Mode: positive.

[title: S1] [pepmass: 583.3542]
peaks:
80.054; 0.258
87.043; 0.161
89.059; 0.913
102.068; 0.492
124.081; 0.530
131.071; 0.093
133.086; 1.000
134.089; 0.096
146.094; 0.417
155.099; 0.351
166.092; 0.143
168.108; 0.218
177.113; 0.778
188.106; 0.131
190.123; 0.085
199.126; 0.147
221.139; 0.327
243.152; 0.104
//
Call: Small ions: 89.059 C4H9O2+, 87.043 C4H7O2+. Often a marker: 89.059 (polyethylene glycol unit); isomers are possible. Eluted at 4.3 min.

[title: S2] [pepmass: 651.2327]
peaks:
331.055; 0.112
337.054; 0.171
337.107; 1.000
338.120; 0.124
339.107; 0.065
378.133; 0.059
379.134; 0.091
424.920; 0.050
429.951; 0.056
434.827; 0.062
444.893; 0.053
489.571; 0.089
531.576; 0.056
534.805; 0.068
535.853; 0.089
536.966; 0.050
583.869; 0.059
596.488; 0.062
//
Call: Ranked ion formulas (unconfirmed): C31H39O15+ (53% of fragment height). Eluted at 1.0 min.

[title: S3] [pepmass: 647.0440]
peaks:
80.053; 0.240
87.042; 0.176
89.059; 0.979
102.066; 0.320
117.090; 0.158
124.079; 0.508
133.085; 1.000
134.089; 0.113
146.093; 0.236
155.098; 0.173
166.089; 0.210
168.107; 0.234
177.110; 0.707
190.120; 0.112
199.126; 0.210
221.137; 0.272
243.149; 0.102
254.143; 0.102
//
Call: Small ions: 89.059 C4H9O2+, 87.042 C4H7O2+. Often a marker: 89.059 (polyethylene glycol unit); isomers are possible. Eluted at 4.4 min.

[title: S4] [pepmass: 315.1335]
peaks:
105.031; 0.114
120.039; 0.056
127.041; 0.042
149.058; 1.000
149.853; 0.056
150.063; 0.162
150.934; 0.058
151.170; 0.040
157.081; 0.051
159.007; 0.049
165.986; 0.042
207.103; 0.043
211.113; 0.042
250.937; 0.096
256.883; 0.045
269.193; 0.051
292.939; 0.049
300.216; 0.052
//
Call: Ranked ion formulas (unconfirmed): C17H19N2O4+ (50% of fragment height). Eluted at 2.6 min.

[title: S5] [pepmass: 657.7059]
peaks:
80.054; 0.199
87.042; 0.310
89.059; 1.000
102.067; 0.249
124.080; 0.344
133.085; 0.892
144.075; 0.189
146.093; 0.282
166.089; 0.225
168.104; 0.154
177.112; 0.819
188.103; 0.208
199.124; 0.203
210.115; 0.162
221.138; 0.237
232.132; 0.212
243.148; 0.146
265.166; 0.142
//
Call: Small ions: 89.059 C4H9O2+, 87.042 C4H7O2+. Often a marker: 89.059 (polyethylene glycol unit); isomers are possible. Eluted at 4.4 min.

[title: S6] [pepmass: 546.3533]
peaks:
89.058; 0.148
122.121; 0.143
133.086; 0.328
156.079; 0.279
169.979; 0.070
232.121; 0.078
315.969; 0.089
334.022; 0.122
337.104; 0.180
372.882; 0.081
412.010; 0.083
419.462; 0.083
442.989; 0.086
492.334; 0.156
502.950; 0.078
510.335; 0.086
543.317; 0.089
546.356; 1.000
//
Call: Ion formula C30H48N3O6+; adduct and structure open. A better scan would help confirm this. Eluted at 3.8 min.

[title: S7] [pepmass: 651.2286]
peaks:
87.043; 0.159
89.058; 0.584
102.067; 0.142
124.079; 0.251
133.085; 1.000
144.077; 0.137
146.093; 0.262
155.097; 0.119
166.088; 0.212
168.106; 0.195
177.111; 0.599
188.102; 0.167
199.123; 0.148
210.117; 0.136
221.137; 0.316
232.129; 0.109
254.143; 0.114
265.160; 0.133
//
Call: Ion formula probably C36H36NaO10+. A better scan would help confirm this. (p = 0.63). Eluted at 4.4 min.
Fragment ions: 87.043 = C4H7O2+ | 265.160 = C19H21O+

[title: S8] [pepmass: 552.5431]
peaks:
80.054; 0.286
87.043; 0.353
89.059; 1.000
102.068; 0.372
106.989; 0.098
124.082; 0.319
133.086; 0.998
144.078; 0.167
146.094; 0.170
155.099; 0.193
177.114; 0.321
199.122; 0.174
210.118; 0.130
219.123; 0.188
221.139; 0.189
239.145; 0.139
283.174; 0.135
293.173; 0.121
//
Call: Small ions: 89.059 C4H9O2+, 87.043 C4H7O2+. Often a marker: 89.059 (polyethylene glycol unit); isomers are possible. Eluted at 4.1 min.

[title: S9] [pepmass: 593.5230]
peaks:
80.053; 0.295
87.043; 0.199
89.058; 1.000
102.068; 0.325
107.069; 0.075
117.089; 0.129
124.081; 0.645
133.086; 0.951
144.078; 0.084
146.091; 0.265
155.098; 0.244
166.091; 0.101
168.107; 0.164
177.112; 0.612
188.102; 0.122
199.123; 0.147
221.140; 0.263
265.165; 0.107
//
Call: Small ions: 107.069 C4H11O3+, 89.058 C4H9O2+, 87.043 C4H7O2+. Often a marker: 89.058 (polyethylene glycol unit); isomers are possible. Eluted at 4.3 min.

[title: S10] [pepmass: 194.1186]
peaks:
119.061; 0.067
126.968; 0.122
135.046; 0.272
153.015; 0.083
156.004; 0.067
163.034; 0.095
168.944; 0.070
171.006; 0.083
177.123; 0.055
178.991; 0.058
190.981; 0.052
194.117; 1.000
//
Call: Ion formula probably C11H16NO2+. A better scan would help confirm this. Eluted at 3.8 min.

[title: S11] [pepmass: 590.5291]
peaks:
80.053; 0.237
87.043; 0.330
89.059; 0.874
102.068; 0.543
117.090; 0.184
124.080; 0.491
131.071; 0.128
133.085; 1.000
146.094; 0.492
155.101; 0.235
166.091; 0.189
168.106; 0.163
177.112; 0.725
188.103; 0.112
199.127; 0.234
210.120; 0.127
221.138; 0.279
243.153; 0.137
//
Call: Small ions: 89.059 C4H9O2+, 87.043 C4H7O2+. Often a marker: 89.059 (polyethylene glycol unit); isomers are possible. Eluted at 4.3 min.

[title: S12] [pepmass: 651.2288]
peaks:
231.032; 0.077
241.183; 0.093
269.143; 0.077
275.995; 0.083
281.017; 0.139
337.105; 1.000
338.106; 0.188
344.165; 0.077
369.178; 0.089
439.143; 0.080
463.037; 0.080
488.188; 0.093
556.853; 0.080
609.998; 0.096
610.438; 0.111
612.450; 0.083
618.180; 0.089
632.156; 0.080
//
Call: [2M+Na]+ of C18H18O5; best candidate, uncertain: Diethylene glycol dibenzoate, O=C(OCCOCCOC(=O)c1ccccc1)c1ccccc1. Another ion of the same compound would help confirm this. (p = 0.52). Eluted at 3.2 min.
Fragment ions: 231.032 = C5H11O10+

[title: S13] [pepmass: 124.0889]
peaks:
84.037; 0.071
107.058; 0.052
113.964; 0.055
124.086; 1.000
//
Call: Ion formula probably C6H10N3+. A better scan would help confirm this. Eluted at 3.5 min.

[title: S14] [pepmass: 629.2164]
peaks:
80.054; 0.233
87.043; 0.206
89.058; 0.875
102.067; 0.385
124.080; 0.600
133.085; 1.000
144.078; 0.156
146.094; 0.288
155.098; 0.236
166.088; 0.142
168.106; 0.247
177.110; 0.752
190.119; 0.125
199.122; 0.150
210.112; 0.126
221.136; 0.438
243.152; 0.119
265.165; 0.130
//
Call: Small ions: 89.058 C4H9O2+, 87.043 C4H7O2+. Often a marker: 89.058 (polyethylene glycol unit); isomers are possible. Eluted at 4.4 min.

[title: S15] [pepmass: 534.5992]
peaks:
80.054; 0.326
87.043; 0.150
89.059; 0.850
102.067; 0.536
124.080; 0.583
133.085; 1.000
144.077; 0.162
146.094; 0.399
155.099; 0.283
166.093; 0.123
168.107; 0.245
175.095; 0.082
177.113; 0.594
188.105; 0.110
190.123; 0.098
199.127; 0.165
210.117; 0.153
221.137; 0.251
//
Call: Small ions: 89.059 C4H9O2+, 87.043 C4H7O2+. Often a marker: 89.059 (polyethylene glycol unit); isomers are possible. Eluted at 4.3 min.

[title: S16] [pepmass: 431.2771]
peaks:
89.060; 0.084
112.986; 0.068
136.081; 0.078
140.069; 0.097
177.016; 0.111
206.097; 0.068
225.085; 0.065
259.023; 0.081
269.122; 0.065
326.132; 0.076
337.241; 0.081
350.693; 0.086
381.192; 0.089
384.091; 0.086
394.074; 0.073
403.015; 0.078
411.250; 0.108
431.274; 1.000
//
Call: Ion formula probably C24H40NaO5+. A better scan would help confirm this. Eluted at 3.9 min.

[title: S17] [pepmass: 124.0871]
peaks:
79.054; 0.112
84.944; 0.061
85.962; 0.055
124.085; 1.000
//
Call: C6H10N3+; most likely C6H9N3 as [M+H]+. No structure assigned. Eluted at 2.0 min.

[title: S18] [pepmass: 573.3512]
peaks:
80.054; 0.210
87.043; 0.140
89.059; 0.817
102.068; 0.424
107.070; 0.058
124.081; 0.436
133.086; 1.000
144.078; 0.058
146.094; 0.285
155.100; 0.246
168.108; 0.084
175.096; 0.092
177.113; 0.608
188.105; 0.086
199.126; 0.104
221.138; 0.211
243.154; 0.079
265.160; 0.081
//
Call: Ion formula probably C26H53O13+. (p = 0.54). Eluted at 4.3 min.
Fragment ions: 87.043 = C4H7O2+ | 89.059 = C4H9O2+ | 107.070 = C4H11O3+ | 133.086 = C6H13O3+ | 175.096 = C8H15O4+ | 177.113 = C8H17O4+ | 221.138 = C10H21O5+ | 265.160 = C19H21O+
Chance of each structure: HO-PEG13-OH, OCCOCCOCCOCCOCCOCCOCCOCCOCCOCCOCCOCCOCCO as [M+H-H2O]+ 0.30 | C=COCCOCCOCCOCCOCCOCCOCCOCCOCCOCCOCCOCCO as [M+H]+ 0.05 | C1COCCOCCOCCOCCOCCOCCOCCOCCOCCOCCOCCOCCO1 as [M+H]+ 0.05 | CC(C)(C)OC(=O)COCCOCCOCCOCCOCCOCCOCCOCCOCCOCCO as [M+H]+ 0.04 | not listed 0.56

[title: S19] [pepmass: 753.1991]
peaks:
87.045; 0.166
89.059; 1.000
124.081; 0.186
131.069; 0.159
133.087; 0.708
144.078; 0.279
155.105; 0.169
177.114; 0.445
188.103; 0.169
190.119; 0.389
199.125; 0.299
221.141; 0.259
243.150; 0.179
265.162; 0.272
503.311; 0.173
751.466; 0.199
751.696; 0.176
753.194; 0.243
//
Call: Small ions: 89.059 C4H9O2+, 87.045 C4H7O2+. Often a marker: 89.059 (polyethylene glycol unit); isomers are possible. Eluted at 4.2 min.

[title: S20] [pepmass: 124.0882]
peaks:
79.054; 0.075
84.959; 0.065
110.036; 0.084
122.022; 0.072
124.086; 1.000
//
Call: Ion formula probably C6H10N3+. A better scan would help confirm this. Eluted at 0.8 min.

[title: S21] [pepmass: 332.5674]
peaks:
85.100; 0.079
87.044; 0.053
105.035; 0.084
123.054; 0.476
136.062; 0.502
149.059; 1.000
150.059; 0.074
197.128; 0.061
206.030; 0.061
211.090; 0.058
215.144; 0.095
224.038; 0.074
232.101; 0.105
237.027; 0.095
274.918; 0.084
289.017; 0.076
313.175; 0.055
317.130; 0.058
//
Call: Small ions: 87.044 C4H7O2+, 85.100 C6H13+. Eluted at 0.7 min.

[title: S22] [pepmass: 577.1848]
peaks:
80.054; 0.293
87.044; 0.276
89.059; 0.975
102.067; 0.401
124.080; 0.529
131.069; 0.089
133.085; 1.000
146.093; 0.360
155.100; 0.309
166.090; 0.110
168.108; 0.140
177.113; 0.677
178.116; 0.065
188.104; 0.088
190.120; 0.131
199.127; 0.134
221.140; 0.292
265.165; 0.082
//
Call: Small ions: 89.059 C4H9O2+, 87.044 C4H7O2+. Often a marker: 89.059 (polyethylene glycol unit); isomers are possible. Eluted at 4.3 min.

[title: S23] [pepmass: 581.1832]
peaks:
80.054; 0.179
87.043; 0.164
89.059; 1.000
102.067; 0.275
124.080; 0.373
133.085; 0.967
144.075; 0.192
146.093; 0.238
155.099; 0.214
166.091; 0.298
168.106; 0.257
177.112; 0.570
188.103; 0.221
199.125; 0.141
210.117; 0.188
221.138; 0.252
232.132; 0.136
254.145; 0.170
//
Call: Small ions: 89.059 C4H9O2+, 87.043 C4H7O2+. Often a marker: 89.059 (polyethylene glycol unit); isomers are possible. Eluted at 4.3 min.

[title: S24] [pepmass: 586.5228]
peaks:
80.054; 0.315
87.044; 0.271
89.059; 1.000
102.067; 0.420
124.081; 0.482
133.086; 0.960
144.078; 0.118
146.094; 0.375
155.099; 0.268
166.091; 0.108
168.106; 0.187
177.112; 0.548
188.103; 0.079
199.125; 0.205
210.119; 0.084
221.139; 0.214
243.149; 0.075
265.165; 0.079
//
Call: Small ions: 89.059 C4H9O2+, 87.044 C4H7O2+. Often a marker: 89.059 (polyethylene glycol unit); isomers are possible. Eluted at 4.3 min.

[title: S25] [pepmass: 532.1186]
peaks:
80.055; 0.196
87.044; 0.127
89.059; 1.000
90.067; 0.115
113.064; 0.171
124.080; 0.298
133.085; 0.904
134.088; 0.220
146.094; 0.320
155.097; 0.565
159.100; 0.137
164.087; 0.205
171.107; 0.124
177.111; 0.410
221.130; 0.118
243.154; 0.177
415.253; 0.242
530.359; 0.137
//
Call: Small ions: 89.059 C4H9O2+, 87.044 C4H7O2+. Often a marker: 89.059 (polyethylene glycol unit); isomers are possible. Ranked ion formulas (unconfirmed): C25H21F3N3O5S+ (84% of fragment height). Eluted at 4.1 min.

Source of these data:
Species: Homo sapiens
Mass spectrometer: impact
Preparation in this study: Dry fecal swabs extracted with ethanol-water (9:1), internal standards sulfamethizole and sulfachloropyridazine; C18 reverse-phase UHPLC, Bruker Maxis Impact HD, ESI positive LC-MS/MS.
Time: day 18
Material: feces
Clinical group: healthy
Method: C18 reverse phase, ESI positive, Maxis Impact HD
Extract: ethanol-water (9:1)
Dataset: Malawi Legume Study
